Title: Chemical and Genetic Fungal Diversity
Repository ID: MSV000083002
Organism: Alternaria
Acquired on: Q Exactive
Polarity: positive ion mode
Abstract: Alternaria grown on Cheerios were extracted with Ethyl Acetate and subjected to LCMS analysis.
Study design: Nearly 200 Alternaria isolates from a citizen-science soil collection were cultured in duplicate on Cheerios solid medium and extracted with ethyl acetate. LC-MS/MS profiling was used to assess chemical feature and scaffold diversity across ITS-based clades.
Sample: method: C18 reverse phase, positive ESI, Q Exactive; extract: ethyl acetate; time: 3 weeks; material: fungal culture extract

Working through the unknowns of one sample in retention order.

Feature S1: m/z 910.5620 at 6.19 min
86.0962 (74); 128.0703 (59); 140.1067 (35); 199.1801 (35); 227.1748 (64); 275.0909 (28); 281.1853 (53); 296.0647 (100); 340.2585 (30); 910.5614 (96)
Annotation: Small ions: 140.1067 C8H14NO+, 128.0703 C6H10NO2+, 86.0962 C5H12N+.

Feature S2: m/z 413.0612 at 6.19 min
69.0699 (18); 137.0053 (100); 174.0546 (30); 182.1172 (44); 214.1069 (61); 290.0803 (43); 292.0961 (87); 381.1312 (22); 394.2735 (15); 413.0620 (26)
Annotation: Formula candidates: C20H17N2O4S2+ (70% of fragment height). Small ions: 69.0699 C5H9+.

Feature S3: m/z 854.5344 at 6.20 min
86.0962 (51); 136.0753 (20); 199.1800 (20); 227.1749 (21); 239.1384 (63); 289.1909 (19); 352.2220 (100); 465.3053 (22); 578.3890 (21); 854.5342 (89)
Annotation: Small ions: 136.0753 C8H10NO+, 86.0962 C5H12N+.

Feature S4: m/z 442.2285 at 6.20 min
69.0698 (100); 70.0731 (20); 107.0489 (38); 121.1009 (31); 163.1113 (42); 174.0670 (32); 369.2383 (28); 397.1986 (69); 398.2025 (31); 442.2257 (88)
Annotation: Small ions: 163.1113 C11H15O+, 121.1009 C9H13+, 107.0489 C7H7O+, 69.0698 C5H9+.

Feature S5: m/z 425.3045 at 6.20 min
59.0493 (15) C3H7O+; 69.0698 (43) C5H9+; 81.0697 (17) C6H9+; 83.0853 (15) C6H11+; 95.0853 (27) C7H11+; 107.0853 (29) C8H11+; 121.1009 (25) C9H13+; 275.0907 (14); 355.2258 (60) C23H31O3+ loss of C5H10; 425.3055 (100) C28H41O3+ (precursor)
Annotation: Tentative composition C28H41O3+. This scan alone may not settle the call. Confidence 0.87.

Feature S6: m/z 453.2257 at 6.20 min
69.0698 (48) C5H9+; 93.0697 (19) C7H9+; 107.0489 (13) C7H7O+; 121.0645 (22) C8H9O+; 154.0495 (12); 163.1113 (9) C11H15O+; 174.0671 (11) C11H10O2+•; 177.1270 (10) C12H17O+; 381.2414 (8) C25H33O3+ loss of C2O3; 453.2259 (100) C27H33O6+ (precursor)
Annotation: Likely formula C27H32O6 ([M+H]+, ion C27H33O6+). Confidence 0.78.
Candidates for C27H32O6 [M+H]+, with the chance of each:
  CCCCCC=CC=CC=CC(=O)C1C(=O)OC2(C)C(=O)C=C3C=C(CC(C)O)OC=C3C12, p=17%
  CCC(C)C=C(C)C=CC=CC(=O)C1C(=O)OC2(C)C(=O)C=C3C=C(CC(C)O)OC=C3C12 (in silico), p=5%
  none of these, p=78%

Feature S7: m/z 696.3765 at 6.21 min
69.0334 (5) C4H5O+; 71.0854 (41) C5H11+; 97.0283 (4); 99.0802 (100) C6H11O+; 100.0835 (4); 109.0282 (8) C6H5O2+; 127.0387 (23) C6H7O3+; 243.1222 (5) C12H19O5+; 261.1328 (16) C12H21O6+; 285.1326 (13) C14H21O6+
Annotation: Likely formula C32H54O15 ([M+NH4]+, ion C32H58NO15+). Confidence 0.83.

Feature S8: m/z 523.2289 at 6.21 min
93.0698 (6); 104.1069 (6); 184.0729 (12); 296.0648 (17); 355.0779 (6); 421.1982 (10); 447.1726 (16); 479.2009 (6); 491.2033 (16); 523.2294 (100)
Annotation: Losses from the precursor: CH4O to 491.2033. Small ions: 104.1069 C5H14NO+, 93.0698 C7H9+.

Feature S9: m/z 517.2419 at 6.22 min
69.0334 (19) C4H5O+; 69.0698 (100) C5H9+; 93.0697 (34) C7H9+; 107.0490 (43) C7H7O+; 121.1010 (97) C9H13+; 145.1009 (19) C11H13+; 163.1114 (83) C11H15O+; 475.2079 (27); 476.2124 (21); 499.2321 (20) C28H35O8+ loss of H2O
Annotation: Likely formula C28H36O9 ([M+H]+, ion C28H37O9+). Confidence 0.81.

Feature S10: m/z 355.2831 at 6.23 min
67.0543 (57) C5H7+; 69.0699 (70) C5H9+; 81.0698 (100) C6H9+; 83.0853 (58) C6H11+; 95.0854 (95) C7H11+; 97.1010 (62) C7H13+; 109.1010 (63) C8H13+; 263.2366 (68) C18H31O+ loss of C3H8O3; 337.2740 (59) C21H37O3+ loss of H2O; 355.2824 (63) C21H39O4+ (precursor)
Annotation: Likely formula C21H38O4 ([M+H]+, ion C21H39O4+). Confidence 0.96.

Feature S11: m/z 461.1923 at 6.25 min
119.0853 (8) C9H11+; 121.1009 (3) C9H13+; 135.0801 (2) C9H11O+; 248.0548 (4); 287.1997 (4) C19H27O2+ loss of C7H3NaO4; 296.0647 (5) C15H13NaO5+•; 297.0683 (7); 299.0883 (2) C15H16NaO5+ loss of C11H14O; 325.0675 (13) C16H14NaO6+ loss of C10H16; 461.1922 (100) C26H30NaO6+ (precursor)
Annotation: Likely formula C26H30O6 ([M+Na]+, ion C26H30NaO6+). Confidence 0.82.

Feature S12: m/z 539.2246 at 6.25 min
285.0363 (4) C13H10NaO6+; 343.0777 (4) C16H16NaO7+ loss of C12H20O2; 359.1096 (9) C17H20NaO7+ loss of C11H16O2; 361.0887 (4) C16H18NaO8+ loss of C12H18O; 371.0730 (4) C17H16NaO8+ loss of C11H20O; 375.1036 (5) C17H20NaO8+ loss of C11H16O; 403.0990 (35) C18H20NaO9+ loss of C10H16; 404.1021 (4); 495.1954 (5); 539.2242 (100) C28H36NaO9+ (precursor)
Annotation: Tentative composition C28H36NaO9+. Another ion of the same compound would help confirm this. Confidence 0.73.

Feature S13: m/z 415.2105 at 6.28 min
119.0853 (100) C9H11+; 120.0886 (5); 133.0645 (10) C9H9O+; 159.1164 (3); 175.0387 (11) C10H7O3+; 177.0542 (9) C10H9O3+; 188.0550 (4); 203.0335 (7) C11H7O4+; 221.0441 (19) C11H9O5+ loss of C13H22O; 271.2050 (3)
Annotation: Likely formula C24H30O6 ([M+H]+, ion C24H31O6+). Confidence 0.84.
Candidates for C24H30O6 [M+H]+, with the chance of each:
  Dimethyldibenzylidene sorbitol, Cc1ccc(C2OC3COC(c4ccc(C)c(C)c4)OC3C(C(O)CO)O2)cc1C, p=7%
  Austinoneol, C=C1C2(C)CC3=C(C)C4(C=CC(=O)OC4(C)C)CCC3(C)C1(C(=O)OC)C(=O)C2O, p=5%
  none of these, p=88%

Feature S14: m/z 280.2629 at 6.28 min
67.0542 (47) C5H7+; 69.0698 (42) C5H9+; 81.0697 (80) C6H9+ loss of C12H25NO; 83.0854 (33) C6H11+ loss of C12H23NO; 95.0854 (82) C7H11+ loss of C11H23NO; 109.1010 (49) C8H13+ loss of C10H21NO; 133.0646 (100); 245.2260 (41) C18H29+ loss of H2O + NH3; 263.2365 (45) C18H31O+ loss of NH3; 280.2629 (41) C18H34NO+ (precursor)
Annotation: Composition C18H34NO+; not identified further. Confidence 0.99.

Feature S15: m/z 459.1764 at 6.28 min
296.0647 (100) C15H13NaO5+•; 297.0692 (13); 459.1766 (17) C26H28NaO6+ (precursor)
Annotation: Likely formula C26H28O6 ([M+Na]+, ion C26H28NaO6+). Confidence 0.86.
